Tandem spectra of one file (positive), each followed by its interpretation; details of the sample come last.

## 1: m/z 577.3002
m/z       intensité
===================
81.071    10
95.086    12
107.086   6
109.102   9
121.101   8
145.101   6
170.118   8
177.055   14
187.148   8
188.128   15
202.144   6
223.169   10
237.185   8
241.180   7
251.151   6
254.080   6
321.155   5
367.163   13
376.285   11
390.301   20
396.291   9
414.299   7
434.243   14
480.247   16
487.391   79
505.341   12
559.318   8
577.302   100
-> By mass alone: 170.118 C9H16NO2+, 145.101 C11H13+, 121.101 C9H13+, 109.102 C8H13+, 107.086 C8H11+, 95.086 C7H11+, 81.071 C6H9+. No formula scored well. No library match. RT 417 s.

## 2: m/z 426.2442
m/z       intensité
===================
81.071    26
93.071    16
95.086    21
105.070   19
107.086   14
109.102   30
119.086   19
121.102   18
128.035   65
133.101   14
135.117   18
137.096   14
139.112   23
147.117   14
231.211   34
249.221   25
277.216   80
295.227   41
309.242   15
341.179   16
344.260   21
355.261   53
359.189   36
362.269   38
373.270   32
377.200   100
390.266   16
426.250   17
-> By mass alone: 147.117 C11H15+, 139.112 C9H15O+, 137.096 C9H13O+, 135.117 C10H15+, 133.101 C10H13+, 128.035 C5H6NO3+, 121.102 C9H13+, 119.086 C9H11+, 109.102 C8H13+, 107.086 C8H11+, 105.070 C8H9+, 95.086 C7H11+, 93.071 C7H9+, 81.071 C6H9+. No formula scored well. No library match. RT 426 s.

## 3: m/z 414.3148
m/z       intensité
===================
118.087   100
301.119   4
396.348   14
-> By mass alone: 118.087 C5H12NO2+. Ranked ion formulas (unconfirmed): C22H44N3O2S+ (score 0.10, explains 64%). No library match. RT 428 s.

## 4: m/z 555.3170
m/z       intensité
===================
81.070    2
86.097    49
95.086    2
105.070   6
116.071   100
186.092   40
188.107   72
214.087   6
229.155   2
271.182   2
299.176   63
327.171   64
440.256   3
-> By mass alone: 116.071 C5H10NO2+, 105.070 C8H9+, 86.097 C5H12N+. Often a marker: 86.097 (leucine or isoleucine immonium); isomers are possible. No formula scored well. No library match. RT 417 s.

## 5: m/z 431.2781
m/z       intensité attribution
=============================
81.071    5         C6H9+
93.071    3         C7H9+
95.086    7         C7H11+
101.060   4         C5H9O2+
107.086   5         C8H11+
109.102   4         C8H13+
113.097   7         C7H13O+
121.102   4         C9H13+
123.044   12        C7H7O2+
133.101   3         C10H13+
135.117   3         C10H15+
145.101   3         C11H13+
147.117   4         C11H15+
149.060   6         C9H9O2+
159.117   5         C12H15+
161.133   4         C12H17+
163.076   8         C10H11O2+
201.164   3         C15H21+
213.164   5         C16H21+
241.195   3         C18H25+
253.196   4
255.211   14        C19H27+
331.226   8
349.236   3         C19H34NaO4+ (loss of C5H6O)
395.295   6
413.199   9
413.307   22
431.278   100       C24H40NaO5+ (precursor)
-> Ion formula probably C24H40NaO5+. This scan alone may not settle the call. Estimated probability 0.71. RT 416 s.

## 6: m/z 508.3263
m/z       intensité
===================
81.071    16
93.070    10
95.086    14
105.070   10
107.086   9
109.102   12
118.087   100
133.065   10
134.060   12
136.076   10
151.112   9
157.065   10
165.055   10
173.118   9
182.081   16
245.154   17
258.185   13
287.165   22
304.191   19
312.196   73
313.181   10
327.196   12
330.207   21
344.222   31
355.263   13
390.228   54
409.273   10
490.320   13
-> By mass alone: 173.118 C9H17O3+, 151.112 C10H15O+, 136.076 C8H10NO+, 118.087 C5H12NO2+, 109.102 C8H13+, 107.086 C8H11+, 105.070 C8H9+, 95.086 C7H11+, 93.070 C7H9+, 81.071 C6H9+. No formula scored well. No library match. RT 422 s.

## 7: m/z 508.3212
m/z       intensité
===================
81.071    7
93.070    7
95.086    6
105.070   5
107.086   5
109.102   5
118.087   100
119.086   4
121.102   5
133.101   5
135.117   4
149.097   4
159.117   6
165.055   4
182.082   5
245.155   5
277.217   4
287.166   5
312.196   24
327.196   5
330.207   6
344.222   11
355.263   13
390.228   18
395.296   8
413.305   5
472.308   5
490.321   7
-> By mass alone: 159.117 C12H15+, 118.087 C5H12NO2+, 109.102 C8H13+, 105.070 C8H9+, 95.086 C7H11+, 93.070 C7H9+, 81.071 C6H9+. Ranked ion formulas (unconfirmed): C27H46N3O4S+ (score 0.29, explains 92%). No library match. RT 423 s.

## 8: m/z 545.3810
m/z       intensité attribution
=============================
81.071    7         C6H9+
86.097    11        C5H12N+
93.070    3
95.086    3
101.071   4
107.086   2
109.102   7         C8H13+
121.102   2
132.102   28        C6H14NO2+
137.046   4
142.123   2
155.107   2
169.134   3
173.118   7         C9H17O3+
187.144   36        C9H19N2O2+
215.140   15        C10H19N2O3+
233.150   100       C10H21N2O4+
527.329   3
-> Likely formula C28H52N2O8 ([M+H]+, ion C28H53N2O8+). Likely class: Carboxylic acids and derivatives. Estimated probability 0.83. RT 415 s.

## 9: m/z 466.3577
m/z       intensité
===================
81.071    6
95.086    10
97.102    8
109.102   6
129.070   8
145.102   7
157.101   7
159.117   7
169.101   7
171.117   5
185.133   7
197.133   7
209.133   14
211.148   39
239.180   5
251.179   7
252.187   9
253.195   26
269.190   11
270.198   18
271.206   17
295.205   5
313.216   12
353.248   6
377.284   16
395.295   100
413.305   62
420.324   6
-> By mass alone: 171.117 C13H15+, 169.101 C13H13+, 159.117 C12H15+, 157.101 C12H13+, 145.102 C11H13+, 129.070 C10H9+, 109.102 C8H13+, 97.102 C7H13+, 95.086 C7H11+, 81.071 C6H9+. No formula scored well. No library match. RT 424 s.

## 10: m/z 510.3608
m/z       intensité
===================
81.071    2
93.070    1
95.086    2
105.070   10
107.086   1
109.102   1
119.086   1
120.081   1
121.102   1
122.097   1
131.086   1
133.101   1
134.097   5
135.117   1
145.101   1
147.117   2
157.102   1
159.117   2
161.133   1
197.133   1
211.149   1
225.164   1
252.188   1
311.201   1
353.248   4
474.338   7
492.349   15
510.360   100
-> By mass alone: 161.133 C12H17+, 159.117 C12H15+, 157.102 C12H13+, 147.117 C11H15+, 145.101 C11H13+, 135.117 C10H15+, 134.097 C9H12N+, 133.101 C10H13+, 131.086 C10H11+, 122.097 C8H12N+, 121.102 C9H13+, 120.081 C8H10N+, 119.086 C9H11+, 109.102 C8H13+, 107.086 C8H11+, 105.070 C8H9+, 95.086 C7H11+, 93.070 C7H9+, 81.071 C6H9+. No formula scored well. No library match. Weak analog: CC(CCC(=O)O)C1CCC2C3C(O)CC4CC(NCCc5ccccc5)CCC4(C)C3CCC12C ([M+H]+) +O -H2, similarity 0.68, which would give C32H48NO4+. RT 419 s.

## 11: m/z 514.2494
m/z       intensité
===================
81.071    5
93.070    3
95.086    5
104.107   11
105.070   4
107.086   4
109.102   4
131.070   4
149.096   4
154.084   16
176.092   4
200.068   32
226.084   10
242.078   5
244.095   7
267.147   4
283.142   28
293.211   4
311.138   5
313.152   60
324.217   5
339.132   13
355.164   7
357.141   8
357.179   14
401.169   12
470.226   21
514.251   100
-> By mass alone: 149.096 C10H13O+, 131.070 C6H11O3+, 109.102 C8H13+, 107.086 C8H11+, 105.070 C8H9+, 104.107 C5H14NO+, 95.086 C7H11+, 93.070 C7H9+, 81.071 C6H9+. Often a marker: 104.107 (choline); isomers are possible. No formula scored well. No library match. RT 413 s.

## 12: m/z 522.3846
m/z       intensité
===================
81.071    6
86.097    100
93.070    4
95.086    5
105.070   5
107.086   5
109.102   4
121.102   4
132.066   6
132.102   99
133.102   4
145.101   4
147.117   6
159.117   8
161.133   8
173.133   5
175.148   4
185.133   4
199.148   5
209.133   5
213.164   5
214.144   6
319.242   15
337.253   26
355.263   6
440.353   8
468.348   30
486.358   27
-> By mass alone: 173.133 C13H17+, 161.133 C12H17+, 159.117 C12H15+, 147.117 C11H15+, 132.102 C6H14NO2+, 132.066 C5H10NO3+, 95.086 C7H11+, 86.097 C5H12N+, 81.071 C6H9+. Often a marker: 86.097 (leucine or isoleucine immonium); isomers are possible. No formula scored well. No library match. RT 422 s.

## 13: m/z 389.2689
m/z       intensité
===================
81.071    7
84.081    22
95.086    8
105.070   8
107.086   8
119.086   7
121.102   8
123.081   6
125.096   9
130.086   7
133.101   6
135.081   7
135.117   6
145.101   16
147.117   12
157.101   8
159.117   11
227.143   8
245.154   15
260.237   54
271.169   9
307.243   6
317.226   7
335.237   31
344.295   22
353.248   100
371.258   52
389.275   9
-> Mass differences fit H2O to 371.258, 2 H2O to 353.248, 3 H2O to 335.237. By mass alone: 159.117 C12H15+, 157.101 C12H13+, 147.117 C11H15+, 145.101 C11H13+, 135.117 C10H15+, 135.081 C9H11O+, 133.101 C10H13+, 130.086 C6H12NO2+, 125.096 C8H13O+, 123.081 C8H11O+, 121.102 C9H13+, 119.086 C9H11+, 107.086 C8H11+, 105.070 C8H9+, 95.086 C7H11+, 84.081 C5H10N+, 81.071 C6H9+. Often a marker: 84.081 (lysine or pipecolate immonium); isomers are possible. No formula scored well. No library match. RT 425 s.

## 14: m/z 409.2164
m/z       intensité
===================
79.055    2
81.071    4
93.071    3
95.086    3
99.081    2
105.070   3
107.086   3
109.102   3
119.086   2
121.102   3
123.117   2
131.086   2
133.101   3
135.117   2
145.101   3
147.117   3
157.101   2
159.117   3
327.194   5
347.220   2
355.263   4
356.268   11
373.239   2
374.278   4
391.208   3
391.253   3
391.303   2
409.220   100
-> Mass differences fit H2O to 391.208. By mass alone: 159.117 C12H15+, 157.101 C12H13+, 147.117 C11H15+, 145.101 C11H13+, 135.117 C10H15+, 133.101 C10H13+, 131.086 C10H11+, 123.117 C9H15+, 121.102 C9H13+, 119.086 C9H11+, 109.102 C8H13+, 107.086 C8H11+, 105.070 C8H9+, 99.081 C6H11O+, 95.086 C7H11+, 93.071 C7H9+, 81.071 C6H9+, 79.055 C6H7+. No formula scored well. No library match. RT 417 s.

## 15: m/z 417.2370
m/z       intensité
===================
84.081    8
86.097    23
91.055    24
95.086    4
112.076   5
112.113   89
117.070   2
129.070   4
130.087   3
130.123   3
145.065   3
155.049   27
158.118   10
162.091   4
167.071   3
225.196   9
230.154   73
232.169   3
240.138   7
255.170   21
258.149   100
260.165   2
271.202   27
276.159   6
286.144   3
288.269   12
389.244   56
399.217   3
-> Mass differences fit CO to 389.244. By mass alone: 158.118 C8H16NO2+, 112.113 C7H14N+, 112.076 C6H10NO+, 91.055 C7H7+, 86.097 C5H12N+, 84.081 C5H10N+. Often a marker: 91.055 (benzyl or tropylium), 86.097 (leucine or isoleucine immonium); isomers are possible. Ranked ion formulas (unconfirmed): C23H33N2O5+ (score 0.31, explains 96%). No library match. RT 423 s.

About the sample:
Sample origin: Mus musculus
MS platform: Q Exactive
Preparation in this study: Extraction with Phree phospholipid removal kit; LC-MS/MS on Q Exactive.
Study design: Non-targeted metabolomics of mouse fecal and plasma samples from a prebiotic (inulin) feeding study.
Treatment: inulin prebiotic
Extract: Phree phospholipid removal kit
Material: feces
Project: Plasma and Fecal Samples
Accession: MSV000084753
